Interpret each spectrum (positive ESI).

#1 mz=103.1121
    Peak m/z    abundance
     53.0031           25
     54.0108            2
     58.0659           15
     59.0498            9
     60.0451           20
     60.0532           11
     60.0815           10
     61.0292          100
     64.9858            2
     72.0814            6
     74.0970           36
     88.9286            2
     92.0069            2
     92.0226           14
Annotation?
Small ions: 74.0970 C4H12N+, 72.0814 C4H10N+, 60.0815 C3H10N+, 59.0498 C3H7O+. tR 967 s.

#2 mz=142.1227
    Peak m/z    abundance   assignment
     58.0659           50 C3H8N+ (loss of C5H8O)
     60.0452            3
     71.0611            9
     72.0451            5 C3H6NO+ (loss of C5H10)
     83.0496            2
     83.0860            2
     84.0813          100 C5H10N+ (loss of C3H6O)
     85.0846            2
     99.0807            3
    100.9369            1
    142.1225           82 C8H16NO+ (precursor)
Annotation?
Ion C8H16NO+, likely [M+H]+ of C8H15NO; structure open. (p = 0.72). tR 968 s.

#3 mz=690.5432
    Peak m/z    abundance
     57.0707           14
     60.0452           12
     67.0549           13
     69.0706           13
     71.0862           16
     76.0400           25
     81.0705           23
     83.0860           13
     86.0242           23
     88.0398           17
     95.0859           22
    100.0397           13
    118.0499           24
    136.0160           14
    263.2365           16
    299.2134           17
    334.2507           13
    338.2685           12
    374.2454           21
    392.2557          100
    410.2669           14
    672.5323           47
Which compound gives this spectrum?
Small ions: 118.0499 C4H8NO3+, 100.0397 C4H6NO2+, 95.0859 C7H11+, 88.0398 C3H6NO2+, 86.0242 C3H4NO2+, 83.0860 C6H11+, 81.0705 C6H9+, 76.0400 C2H6NO2+, 71.0862 C5H11+, 69.0706 C5H9+, 67.0549 C5H7+. tR 968 s.

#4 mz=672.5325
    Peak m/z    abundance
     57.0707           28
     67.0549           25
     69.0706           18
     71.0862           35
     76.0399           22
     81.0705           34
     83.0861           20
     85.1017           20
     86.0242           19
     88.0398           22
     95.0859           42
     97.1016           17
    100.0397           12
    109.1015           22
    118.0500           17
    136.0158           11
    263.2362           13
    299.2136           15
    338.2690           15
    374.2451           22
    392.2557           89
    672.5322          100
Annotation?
Small ions: 118.0500 C4H8NO3+, 109.1015 C8H13+, 100.0397 C4H6NO2+, 97.1016 C7H13+, 95.0859 C7H11+, 88.0398 C3H6NO2+, 86.0242 C3H4NO2+, 85.1017 C6H13+, 83.0861 C6H11+, 81.0705 C6H9+, 76.0399 C2H6NO2+, 71.0862 C5H11+, 69.0706 C5H9+, 67.0549 C5H7+. tR 970 s.

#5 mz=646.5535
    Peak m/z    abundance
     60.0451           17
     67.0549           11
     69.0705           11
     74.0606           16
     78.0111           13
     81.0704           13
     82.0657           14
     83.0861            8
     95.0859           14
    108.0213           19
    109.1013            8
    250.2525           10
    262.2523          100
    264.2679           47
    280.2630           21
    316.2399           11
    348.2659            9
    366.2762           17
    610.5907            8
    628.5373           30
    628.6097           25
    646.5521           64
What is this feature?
Small ions: 109.1013 C8H13+, 95.0859 C7H11+, 83.0861 C6H11+, 82.0657 C5H8N+, 81.0704 C6H9+, 74.0606 C3H8NO+, 69.0705 C5H9+, 67.0549 C5H7+, 60.0451 C2H6NO+. tR 972 s.

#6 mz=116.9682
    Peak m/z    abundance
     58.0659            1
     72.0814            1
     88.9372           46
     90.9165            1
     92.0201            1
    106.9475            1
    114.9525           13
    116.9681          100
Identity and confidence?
Reads as inorganic or metal-containing ion. (p = 0.80). tR 973 s.

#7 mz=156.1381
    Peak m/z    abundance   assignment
     58.0659          100 C3H8N+ (loss of C6H10O)
     70.0659            4 C4H8N+ (loss of C5H10O)
     81.0703            3
     96.0813           10 C6H10N+ (loss of C3H8O)
     97.0765            1
     98.0969           76 C6H12N+ (loss of C3H6O)
     99.0809            3
     99.1001            2
    113.1074            1
    114.9526            6
    156.1381           66 C9H18NO+ (precursor)
Annotation?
Tentatively Triacetonamine, CC1(C)CC(=O)CC(C)(C)N1 (C9H17NO, [M+H]+). (p = 0.66). tR 974 s.
Ranked candidates for C9H17NO [M+H]+: 0.66 Triacetonamine, CC1(C)CC(=O)CC(C)(C)N1; 0.34 other

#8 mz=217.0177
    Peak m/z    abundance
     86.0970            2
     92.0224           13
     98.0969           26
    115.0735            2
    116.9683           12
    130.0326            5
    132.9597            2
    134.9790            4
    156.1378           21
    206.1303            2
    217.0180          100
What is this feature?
No confident match or formula. tR 974 s.

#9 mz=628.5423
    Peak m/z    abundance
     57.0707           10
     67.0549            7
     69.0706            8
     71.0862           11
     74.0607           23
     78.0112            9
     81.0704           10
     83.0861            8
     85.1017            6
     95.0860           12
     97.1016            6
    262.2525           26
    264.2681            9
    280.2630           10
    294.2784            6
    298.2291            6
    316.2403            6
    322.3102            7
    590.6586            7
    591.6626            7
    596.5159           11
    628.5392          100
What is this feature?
Small ions: 97.1016 C7H13+, 95.0860 C7H11+, 85.1017 C6H13+, 83.0861 C6H11+, 81.0704 C6H9+, 74.0607 C3H8NO+, 71.0862 C5H11+, 69.0706 C5H9+, 67.0549 C5H7+. tR 974 s.

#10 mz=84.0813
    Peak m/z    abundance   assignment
     53.0030           20
     55.0551          100 C4H7+ (loss of CH3N)
     84.0814           23 C5H10N+ (precursor)
Best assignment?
Ion formula probably C5H10N+. (p = 0.85). tR 975 s.

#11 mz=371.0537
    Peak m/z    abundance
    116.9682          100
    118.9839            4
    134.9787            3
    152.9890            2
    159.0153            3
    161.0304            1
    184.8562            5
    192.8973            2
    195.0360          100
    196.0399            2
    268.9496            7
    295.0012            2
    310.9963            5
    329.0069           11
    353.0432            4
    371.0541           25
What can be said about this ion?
Reads as metal adduct ion. (p = 0.78). tR 975 s.

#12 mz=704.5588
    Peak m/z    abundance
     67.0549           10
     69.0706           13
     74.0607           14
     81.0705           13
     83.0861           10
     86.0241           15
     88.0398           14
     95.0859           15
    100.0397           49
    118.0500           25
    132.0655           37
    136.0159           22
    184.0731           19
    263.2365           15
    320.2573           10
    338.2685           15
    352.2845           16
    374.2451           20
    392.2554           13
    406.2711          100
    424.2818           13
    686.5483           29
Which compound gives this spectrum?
Candidate ion formulas, none certain: C41H74N3O6+ (91% of fragment height). Small ions: 132.0655 C5H10NO3+, 118.0500 C4H8NO3+, 100.0397 C4H6NO2+, 95.0859 C7H11+, 88.0398 C3H6NO2+, 86.0241 C3H4NO2+, 83.0861 C6H11+, 81.0705 C6H9+, 74.0607 C3H8NO+, 69.0706 C5H9+, 67.0549 C5H7+. tR 975 s.

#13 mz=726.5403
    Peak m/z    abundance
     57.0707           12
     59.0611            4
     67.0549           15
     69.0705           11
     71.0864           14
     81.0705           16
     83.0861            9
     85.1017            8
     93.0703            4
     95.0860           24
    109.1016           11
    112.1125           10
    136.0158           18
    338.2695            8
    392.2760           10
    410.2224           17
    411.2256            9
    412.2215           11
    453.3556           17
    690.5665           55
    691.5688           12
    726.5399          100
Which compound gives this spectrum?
Losses from the precursor: HCl to 690.5665. Small ions: 112.1125 C7H14N+, 109.1016 C8H13+, 95.0860 C7H11+, 93.0703 C7H9+, 85.1017 C6H13+, 83.0861 C6H11+, 81.0705 C6H9+, 69.0705 C5H9+, 67.0549 C5H7+, 59.0611 C2H7N2+. tR 976 s.

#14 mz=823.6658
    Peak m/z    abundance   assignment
     67.0552            3
     69.0705            3
     71.0736            9
     79.0549            1
     81.0706            3
     85.1019            1
     86.0970           63    C5H12N+
     93.0705            1
     95.0861            3
    104.1076            1
    108.9270            2
    146.9817           53 C2H5NaO4P+
    184.0729            7
    264.2693            4   C18H34N+
    378.3733            4  C25H48NO+
    600.6082            5
    618.6191            1
    640.6001           86
    641.6045           14
    764.5928           33 C43H84NNaO6P+ (loss of C3H9N)
    765.5936            6
    823.6661          100 C46H93N2NaO6P+ (precursor)
Identity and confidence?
The ion is C46H93N2NaO6P+. Class: Sphingolipids. (p = 0.98). tR 976 s.

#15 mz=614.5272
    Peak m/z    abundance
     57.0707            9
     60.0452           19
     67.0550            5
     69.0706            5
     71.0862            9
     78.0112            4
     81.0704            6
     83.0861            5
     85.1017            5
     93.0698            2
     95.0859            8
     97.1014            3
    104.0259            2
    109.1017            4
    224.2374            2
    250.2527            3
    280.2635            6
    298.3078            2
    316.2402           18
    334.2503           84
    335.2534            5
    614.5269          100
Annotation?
Ion formula probably C38H73KNO2+. This ion alone may not settle the call. tR 977 s.

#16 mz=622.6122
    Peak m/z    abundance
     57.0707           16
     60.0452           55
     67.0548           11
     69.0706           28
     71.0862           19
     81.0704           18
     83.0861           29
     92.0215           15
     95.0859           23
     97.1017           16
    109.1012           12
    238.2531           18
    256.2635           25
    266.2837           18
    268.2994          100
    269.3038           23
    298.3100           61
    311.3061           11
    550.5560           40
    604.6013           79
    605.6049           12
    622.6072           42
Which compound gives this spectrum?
Ion formula probably C40H80NO3+. tR 979 s.

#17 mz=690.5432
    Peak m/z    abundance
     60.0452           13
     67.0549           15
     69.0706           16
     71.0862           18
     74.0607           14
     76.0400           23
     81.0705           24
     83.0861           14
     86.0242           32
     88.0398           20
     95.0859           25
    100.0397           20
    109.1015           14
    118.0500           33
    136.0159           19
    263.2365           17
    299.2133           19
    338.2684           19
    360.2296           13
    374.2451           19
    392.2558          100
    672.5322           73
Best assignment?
Small ions: 118.0500 C4H8NO3+, 109.1015 C8H13+, 100.0397 C4H6NO2+, 95.0859 C7H11+, 88.0398 C3H6NO2+, 86.0242 C3H4NO2+, 83.0861 C6H11+, 81.0705 C6H9+, 76.0400 C2H6NO2+, 74.0607 C3H8NO+, 71.0862 C5H11+, 69.0706 C5H9+, 67.0549 C5H7+. tR 979 s.

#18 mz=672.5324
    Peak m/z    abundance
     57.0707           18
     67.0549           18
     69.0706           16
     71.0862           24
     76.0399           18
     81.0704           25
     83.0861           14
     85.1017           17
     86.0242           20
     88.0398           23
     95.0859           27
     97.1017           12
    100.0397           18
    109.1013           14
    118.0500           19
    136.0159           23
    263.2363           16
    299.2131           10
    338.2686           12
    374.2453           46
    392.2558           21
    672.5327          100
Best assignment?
Small ions: 118.0500 C4H8NO3+, 109.1013 C8H13+, 100.0397 C4H6NO2+, 97.1017 C7H13+, 95.0859 C7H11+, 88.0398 C3H6NO2+, 86.0242 C3H4NO2+, 85.1017 C6H13+, 83.0861 C6H11+, 81.0704 C6H9+, 76.0399 C2H6NO2+, 71.0862 C5H11+, 69.0706 C5H9+, 67.0549 C5H7+. tR 980 s.

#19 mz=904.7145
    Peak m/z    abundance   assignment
     67.0550            2
     71.0736            1
     81.0705            2
     86.0970           18    C5H12N+
     93.0701            1
     95.0860            2
     98.9846            1
    104.1074            1
    109.1012            1
    124.9999           10   C2H6O4P+
    184.0732          100 C5H15NO4P+
    185.0767            2
    575.5012            1
    904.7147           13 C54H99NO7P+ (precursor)
Identity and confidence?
Ion C54H99NO7P+, likely [M+H]+ of C54H98NO7P; structure open. (p = 0.88). tR 981 s.

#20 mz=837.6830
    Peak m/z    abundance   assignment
     67.0550            3
     69.0706            4      C5H9+
     71.0736            8
     79.0549            2
     81.0706            4      C6H9+
     83.0863            3
     86.0970           66    C5H12N+
     92.0235            4
     93.0705            4      C7H9+
     93.0774            4
     95.0862            3
    146.9817           59 C2H5NaO4P+
    178.0863            3
    184.0733           19
    392.3898            4  C26H50NO+
    614.6234            4
    653.6039            4
    654.6159           86 C42H81NNaO2+ (loss of C5H14NO4P)
    655.6219           15
    778.6067           32
    779.6077            7
    837.6814          100 C47H95N2NaO6P+ (precursor)
Which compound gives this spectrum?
Likely the lipid SM 42:1;O2 (C47H95N2O6P, [M+Na]+). (p = 0.81). tR 982 s.

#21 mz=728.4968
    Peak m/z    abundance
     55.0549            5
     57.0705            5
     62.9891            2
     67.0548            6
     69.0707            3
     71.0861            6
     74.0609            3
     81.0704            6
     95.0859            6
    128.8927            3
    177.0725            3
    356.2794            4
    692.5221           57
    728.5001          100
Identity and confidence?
Losses from the precursor: HCl to 692.5221. Small ions: 95.0859 C7H11+, 81.0704 C6H9+, 71.0861 C5H11+, 67.0548 C5H7+, 57.0705 C4H9+, 55.0549 C4H7+. tR 982 s.

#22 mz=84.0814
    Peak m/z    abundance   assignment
     53.0029           32
     55.0550          100 C4H7+ (loss of CH3N)
     56.0585            5
     84.0814           25 C5H10N+ (precursor)
Annotation?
Ion formula probably C5H10N+. (p = 0.85). tR 983 s.

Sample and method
Sample origin: Homo sapiens
Acquired on: Q-Exactive MS
Study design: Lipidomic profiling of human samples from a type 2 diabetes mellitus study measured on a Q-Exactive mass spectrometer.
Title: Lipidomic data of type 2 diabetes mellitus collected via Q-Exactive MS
